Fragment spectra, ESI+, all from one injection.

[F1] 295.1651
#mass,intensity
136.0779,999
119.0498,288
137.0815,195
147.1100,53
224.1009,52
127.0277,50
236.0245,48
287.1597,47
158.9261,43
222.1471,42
Ion formula C15H23N2O4+; adduct and structure open. This scan alone may not settle the call. Much of the strong signal is not assigned to this ion. Retention 125 s.

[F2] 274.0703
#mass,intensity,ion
165.0183,999,C8H5O4+
256.0595,470,
212.0708,432,C13H10NO2+ (CH2O3 lost)
228.0679,165,C13H10NO3+ (CH2O2 lost)
166.0206,149,
257.0672,138,
158.0628,113,
110.0652,103,
214.0511,102,C12H8NO3+ (C2H4O2 lost)
238.0413,53,
Tentative composition C14H12NO5+. This scan alone may not settle the call. Confidence 0.81. Retention 131 s.
Structure candidates for C14H11NO5 [M+H]+, most likely first: 2-(4-amino-2-hydroxybenzoyl)-5-hydroxybenzoic acid, Nc1ccc(C(=O)c2ccc(O)cc2C(=O)O)c(O)c1, p=13%; not listed, p=87%

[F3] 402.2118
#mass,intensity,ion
202.1082,999,
145.0516,530,C7H5N4+
203.1084,195,C13H15O2+
123.1157,168,
144.0703,117,
162.0761,110,C6H12NO4+
402.2134,88,precursor
197.1362,81,
228.1222,81,
133.9716,65,
Likely formula C20H27N5O4 ([M+H]+, ion C20H28N5O4+). This scan alone may not settle the call. Confidence 0.72. Retention 136 s.

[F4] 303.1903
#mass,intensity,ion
144.1027,999,C7H14NO2+
98.0990,353,
188.0725,191,
110.0728,157,
145.1055,142,
151.0451,71,
209.1116,68,
268.1116,65,
199.0495,64,
179.0533,57,
Likely formula C14H26N2O5 ([M+H]+, ion C14H27N2O5+). Likely class: Carboxylic acids and derivatives. This scan alone may not settle the call. Confidence 0.90. Retention 139 s.

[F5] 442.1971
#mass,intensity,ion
206.0825,999,C11H12NO3+
178.0506,445,C9H8NO3+
220.0966,235,C12H14NO3+
442.1956,160,precursor
207.0869,133,
357.1794,98,
221.0979,80,
120.0823,74,C8H10N+
264.1256,72,C14H18NO4+
422.1771,66,
Tentative composition C23H28N3O6+. Confidence 0.79. Retention 158 s.

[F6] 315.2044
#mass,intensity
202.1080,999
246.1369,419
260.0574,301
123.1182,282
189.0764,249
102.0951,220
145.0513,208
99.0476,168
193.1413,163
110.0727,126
Small ions: 123.1182 C9H15+. Retention 160 s.

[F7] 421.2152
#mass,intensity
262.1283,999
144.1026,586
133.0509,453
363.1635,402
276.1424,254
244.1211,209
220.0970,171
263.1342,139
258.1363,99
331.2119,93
Formula candidates: C22H33N2O4S+ 0.25. Retention 162 s.

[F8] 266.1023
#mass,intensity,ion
204.0656,999,C11H10NO3+ (C2H6O2 lost)
178.0534,502,
220.0934,188,
205.0679,139,
176.0744,138,
192.0658,115,C10H10NO3+ (C3H6O2 lost)
164.0352,110,C8H6NO3+
248.0940,109,C13H14NO4+ (H2O lost)
243.1006,74,
110.0767,73,
Likely formula C13H15NO5 ([M+H]+, ion C13H16NO5+). This scan alone may not settle the call. Confidence 0.76. Retention 162 s.

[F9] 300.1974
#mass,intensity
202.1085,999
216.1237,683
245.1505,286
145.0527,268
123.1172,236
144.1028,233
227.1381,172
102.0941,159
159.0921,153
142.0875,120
Small ions: 144.1028 C7H14NO2+, 142.0875 C7H12NO2+, 123.1172 C9H15+. Retention 165 s.

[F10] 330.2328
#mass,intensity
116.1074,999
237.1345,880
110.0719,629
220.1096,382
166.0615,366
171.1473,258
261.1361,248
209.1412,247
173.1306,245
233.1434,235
Unknown. Retention 166 s.

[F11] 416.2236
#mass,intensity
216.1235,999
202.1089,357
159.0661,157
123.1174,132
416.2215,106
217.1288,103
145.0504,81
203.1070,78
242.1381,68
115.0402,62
Small ions: 123.1174 C9H15+, 115.0402 C5H7O3+. Retention 167 s.

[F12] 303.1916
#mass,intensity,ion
144.1026,999,C7H14NO2+
301.1983,493,
202.1050,204,
145.0514,143,
216.1255,114,C13H16N2O+•
129.1035,108,C6H13N2O+
203.1127,77,
246.1537,72,
185.0975,67,C13H13O+
123.1177,65,C9H15+
Likely formula C14H26N2O5 ([M+H]+, ion C14H27N2O5+). This scan alone may not settle the call. Confidence 0.75. Retention 167 s.

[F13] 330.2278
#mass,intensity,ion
116.1082,999,C6H14NO+
173.1283,364,
123.1168,323,C9H15+
115.0394,165,C5H7O3+
142.1233,152,C8H16NO+
110.0732,122,
330.2250,102,precursor
237.1375,88,
117.1112,68,
166.0615,64,
Likely formula C17H31NO5 ([M+H]+, ion C17H32NO5+). This scan alone may not settle the call. Confidence 0.81. Retention 168 s.

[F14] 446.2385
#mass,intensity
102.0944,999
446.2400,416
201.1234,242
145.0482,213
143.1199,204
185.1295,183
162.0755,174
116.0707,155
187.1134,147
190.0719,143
Small ions: 116.0707 C5H10NO2+. Retention 170 s.

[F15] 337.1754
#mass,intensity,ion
178.0859,999,C10H12NO2+
132.0822,760,C9H10N+
144.1013,651,
98.0999,177,
298.1532,155,C14H22N2O5+•
145.1090,142,
192.0600,130,
110.0740,123,
178.0542,108,
99.1027,93,
Likely formula C17H24N2O5 ([M+H]+, ion C17H25N2O5+). Likely class: Carboxylic acids and derivatives. Confidence 0.82. Retention 170 s.
Structure candidates for C17H24N2O5 [M+H]+, most likely first: CC(C)CC(NC(=O)C(Cc1ccccc1)NCC(=O)O)C(=O)O, p=44%; not listed, p=56%

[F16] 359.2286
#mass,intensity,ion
201.1244,999,C9H17N2O3+
141.1050,447,
156.1006,345,
200.1381,293,
183.1131,238,C9H15N2O2+
110.0719,212,C5H8N3+
213.1256,195,C10H17N2O3+
155.1147,186,
120.0833,178,
144.1046,161,
Tentative composition C16H31N4O5+. Confidence 0.55. Retention 172 s.
Structure candidates for C16H30N4O5 [M+H]+, most likely first: Leu-Asn-Ile, CCC(C)C(NC(=O)C(CC(N)=O)NC(=O)C(N)CC(C)C)C(=O)O, p=16%; Leu-Asn-Leu, CC(C)CC(N)C(=O)NC(CC(N)=O)C(=O)NC(CC(C)C)C(=O)O, p=9%; Ile-Asn-Leu, CCC(C)C(N)C(=O)NC(CC(N)=O)C(=O)NC(CC(C)C)C(=O)O, p=8%; Ile-Asn-Ile, CCC(C)C(N)C(=O)NC(CC(N)=O)C(=O)NC(C(=O)O)C(C)CC, p=7%; Asn-Leu-Leu, CC(C)CC(NC(=O)C(CC(C)C)NC(=O)C(N)CC(N)=O)C(=O)O, p=6%; not listed, p=54%

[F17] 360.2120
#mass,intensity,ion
201.1241,999,C9H17N2O3+
156.1034,239,C8H14NO2+
183.1135,197,C9H15N2O2+
141.1030,158,C7H13N2O+
200.1388,127,C9H18N3O2+
213.1234,126,C10H17N2O3+
120.0787,120,
155.1162,107,
212.0945,100,C13H12N2O+•
202.1295,93,
Likely formula C16H29N3O6 ([M+H]+, ion C16H30N3O6+). Confidence 0.71. Retention 173 s.

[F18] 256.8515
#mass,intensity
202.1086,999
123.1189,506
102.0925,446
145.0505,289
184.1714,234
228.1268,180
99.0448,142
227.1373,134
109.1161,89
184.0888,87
Not annotated. Retention 173 s.

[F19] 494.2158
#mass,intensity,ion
162.0228,999,C5H8NO3S+
213.1234,614,C10H17N2O3+
144.0108,383,
245.1213,289,C12H21O3S+
151.1134,249,C10H15O+
120.0822,248,C8H10N+
235.1083,240,C12H15N2O3+
169.1228,220,C10H17O2+
263.1053,177,
365.1768,173,C15H29N2O6S+
Tentative composition C20H36N3O9S+. This scan alone may not settle the call. Confidence 0.77. Retention 176 s.

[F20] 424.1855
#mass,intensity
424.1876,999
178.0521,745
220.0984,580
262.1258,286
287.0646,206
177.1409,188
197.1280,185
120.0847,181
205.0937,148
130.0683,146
Tentative composition C23H26N3O5+. This scan alone may not settle the call. Retention 176 s.

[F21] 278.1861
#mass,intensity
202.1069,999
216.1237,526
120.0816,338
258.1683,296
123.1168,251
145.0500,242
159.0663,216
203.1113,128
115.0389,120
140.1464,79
Small ions: 123.1168 C9H15+, 120.0816 C8H10N+. Commonly read as 120.0816 (phenylalanine immonium), though other structures fit. Retention 177 s.

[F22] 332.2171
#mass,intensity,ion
173.1300,999,C8H17N2O2+
120.0587,170,
132.1032,156,C6H14NO2+
110.0722,123,C5H8N3+
174.1318,107,
120.0849,74,
170.0583,74,
128.1065,72,C7H14NO+
155.1199,71,
195.1148,71,
Likely formula C15H29N3O5 ([M+H]+, ion C15H30N3O5+). Confidence 0.77. Retention 177 s.
Structure candidates for C15H29N3O5 [M+H]+, most likely first: Ser-Ile-Ile, CCC(C)C(NC(=O)C(NC(=O)C(N)CO)C(C)CC)C(=O)O, p=18%; Ser-Leu-Leu, CC(C)CC(NC(=O)C(CC(C)C)NC(=O)C(N)CO)C(=O)O, p=14%; Thr-Val-Leu, CC(C)CC(NC(=O)C(NC(=O)C(N)C(C)O)C(C)C)C(=O)O, p=12%; Ser-Ile-Leu, CCC(C)C(NC(=O)C(N)CO)C(=O)NC(CC(C)C)C(=O)O, p=8%; Ser-Leu-Ile, CCC(C)C(NC(=O)C(CC(C)C)NC(=O)C(N)CO)C(=O)O, p=6%; not listed, p=42%

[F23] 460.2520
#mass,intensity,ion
246.1346,999,C11H20NO5+
216.1232,223,C10H18NO4+
189.0759,192,C8H13O5+
272.1480,140,
123.1182,108,C9H15+
159.0683,92,
102.0936,89,
99.0457,83,
247.1348,73,C15H19O3+
248.1386,65,
Likely formula C22H37NO9 ([M+H]+, ion C22H38NO9+). Confidence 0.81. Retention 177 s.
Structure candidates for C22H37NO9 [M+H]+, most likely first: COC(=O)CCC(=O)OC1CC(C)(C)N(CCOC(=O)CCC(=O)OCCO)C(C)(C)C1 (in silico), p=20%; not listed, p=80%

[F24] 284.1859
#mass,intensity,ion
202.1077,999,C9H16NO4+ (C6H10 lost)
145.0500,216,C6H9O4+
123.1193,145,
228.1216,92,
204.1172,72,
243.1503,63,
140.1419,43,
102.0879,41,
185.1040,39,
162.0761,36,
Tentative composition C15H26NO4+. This scan alone may not settle the call. Confidence 0.85. Retention 178 s.

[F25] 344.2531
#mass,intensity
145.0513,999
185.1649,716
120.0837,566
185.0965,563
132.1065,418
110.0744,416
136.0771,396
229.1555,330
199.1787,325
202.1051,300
Tentative composition C17H34N3O4+. This scan alone may not settle the call. Retention 179 s.

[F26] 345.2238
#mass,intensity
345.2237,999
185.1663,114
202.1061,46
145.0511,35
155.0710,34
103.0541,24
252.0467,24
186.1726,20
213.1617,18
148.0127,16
Small ions: 103.0541 C8H7+. Retention 184 s.

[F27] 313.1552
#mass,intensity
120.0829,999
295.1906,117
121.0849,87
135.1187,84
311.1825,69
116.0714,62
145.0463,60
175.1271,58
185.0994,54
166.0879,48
Ion formula C18H21N2O3+; adduct and structure open. This scan alone may not settle the call. Much of the strong signal is not assigned to this ion. Retention 184 s.

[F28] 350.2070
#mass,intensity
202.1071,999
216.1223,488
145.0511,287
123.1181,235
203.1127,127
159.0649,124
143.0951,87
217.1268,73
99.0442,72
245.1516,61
Small ions: 123.1181 C9H15+. Formula candidates: C18H28N3O4+ 0.37. Retention 185 s.

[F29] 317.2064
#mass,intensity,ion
158.1186,999,C8H16NO2+
260.0590,295,
98.0973,229,C6H12N+
315.1823,149,
262.0541,105,
261.0590,86,
110.0728,82,
102.0562,81,C4H8NO2+
159.1198,77,
165.1116,74,
Tentative composition C15H29N2O5+. Confidence 0.58. Retention 185 s.

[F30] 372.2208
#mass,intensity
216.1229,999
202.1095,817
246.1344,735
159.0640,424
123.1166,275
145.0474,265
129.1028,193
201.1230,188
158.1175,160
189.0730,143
Small ions: 123.1166 C9H15+. Retention 187 s.

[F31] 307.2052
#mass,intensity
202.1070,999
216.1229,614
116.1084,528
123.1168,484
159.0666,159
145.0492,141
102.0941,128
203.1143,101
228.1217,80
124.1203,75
Small ions: 123.1168 C9H15+, 116.1084 C6H14NO+. Retention 187 s.

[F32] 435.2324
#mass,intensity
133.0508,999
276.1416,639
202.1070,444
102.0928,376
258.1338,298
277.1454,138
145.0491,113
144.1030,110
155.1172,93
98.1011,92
Small ions: 144.1030 C7H14NO2+, 102.0928 C5H12NO+. Retention 188 s.

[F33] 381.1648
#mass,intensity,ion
222.0762,999,C11H12NO4+
204.0660,176,C11H10NO3+
239.0567,113,C11H11O6+
223.0796,103,
178.0505,71,C9H8NO3+
137.0247,67,C7H5O3+
232.0602,50,C12H10NO4+
347.1037,41,
250.0716,33,
Likely formula C18H24N2O7 ([M+H]+, ion C18H25N2O7+). Likely class: Carboxylic acids and derivatives. Confidence 0.80. Retention 192 s.

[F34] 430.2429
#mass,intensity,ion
216.1231,999,C10H18NO4+
159.0662,242,C7H11O4+ (piece *CCOC(=O)CCC(=O)OC)
123.1177,97,C9H15+
217.1253,85,
115.0409,84,
242.1391,46,C12H20NO4+
430.2463,41,precursor
102.0922,38,
[M+H]+ of C21H35NO8, probably COC(=O)CCC(=O)OCCN1C(C)(C)CC(OC(=O)CCC(=O)OC)CC1(C)C. Likely class: Carboxylic acids and derivatives. Confidence 0.78. Retention 196 s.
Structure candidates for C21H35NO8 [M+H]+, most likely first: COC(=O)CCC(=O)OCCN1C(C)(C)CC(OC(=O)CCC(=O)OC)CC1(C)C, p=78%; not listed, p=22%

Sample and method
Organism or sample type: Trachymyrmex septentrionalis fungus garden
MS platform: maXis
Sample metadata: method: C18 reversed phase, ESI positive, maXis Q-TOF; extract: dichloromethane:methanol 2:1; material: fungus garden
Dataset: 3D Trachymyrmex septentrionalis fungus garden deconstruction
